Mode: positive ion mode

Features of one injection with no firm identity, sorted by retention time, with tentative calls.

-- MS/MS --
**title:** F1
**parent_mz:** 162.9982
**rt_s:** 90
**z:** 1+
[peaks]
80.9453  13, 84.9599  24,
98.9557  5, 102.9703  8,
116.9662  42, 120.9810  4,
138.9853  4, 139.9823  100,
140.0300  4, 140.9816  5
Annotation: Reads as inorganic or metal-containing ion. A better scan would help confirm this. Estimated probability 0.78.

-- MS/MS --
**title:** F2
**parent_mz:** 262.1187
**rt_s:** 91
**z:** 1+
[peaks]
70.0656  18 "C4H8N+", 72.0812  5 "C4H10N+",
84.0810  13 "C5H10N+", 85.0398  14 "C3H5N2O+",
86.0967  28 "C5H12N+", 120.0808  22 "C8H10N+",
129.1027  11, 130.0653  17 "C9H8N+",
130.0861  4 "C6H12NO2+", 132.0810  37 "C9H10N+",
132.1022  5, 146.0270  5,
146.0601  19 "C9H8NO+", 159.0919  11 "C10H11N2+",
170.0608  4 "C11H8NO+ (loss of C2H8N2O2)", 187.0870  5 "C11H11N2O+ (loss of C2H5NO2)",
188.0374  4, 188.0710  100 "C11H10NO2+ (loss of C2H6N2O)",
205.0970  34 "C11H13N2O2+ (loss of C2H3NO)", 216.1131  23 "C12H14N3O+ (loss of CH2O2)",
244.1097  6, 262.1184  12 "C13H16N3O3+ (precursor)"
Annotation: Likely Glycyl-tryptophan, NCC(=O)NC(Cc1c[nH]c2ccccc12)C(=O)O or a close isomer (C13H15N3O3, [M+H]+). Likely class: Carboxylic acids and derivatives. Estimated probability 0.73.
Structure candidates for C13H15N3O3 [M+H]+, most likely first: Glycyl-tryptophan, NCC(=O)NC(Cc1c[nH]c2ccccc12)C(=O)O: 73%; something else: 27%

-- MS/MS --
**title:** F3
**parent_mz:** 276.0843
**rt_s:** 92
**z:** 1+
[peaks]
56.9655  7, 70.0654  34 "C4H8N+",
72.0811  34 "C4H10N+", 84.0448  5 "C4H6NO+",
84.0810  21 "C5H10N+", 84.9598  9,
86.0967  23 "C5H12N+", 88.0394  4 "C3H6NO2+",
98.0600  4 "C5H8NO+", 99.0550  6,
102.0915  5 "C5H12NO+", 120.0813  28 "C8H10N+",
123.0354  4, 129.1023  22,
130.0865  6 "C6H12NO2+", 132.0110  13,
146.0274  54, 146.0605  9 "C9H8NO+",
158.0574  6 "C8H9NNaO+", 175.1192  5,
176.7887  4, 188.0707  100 "C11H10NO2+ (loss of CH5NaO3)",
205.0971  42, 222.0447  5,
229.2280  4, 253.8812  5,
266.0333  28, 276.0844  27 "C12H15NNaO5+ (precursor)"
Annotation: Best ion formula, uncertain: C12H15NNaO5+. This ion alone may not settle the call. Estimated probability 0.57.
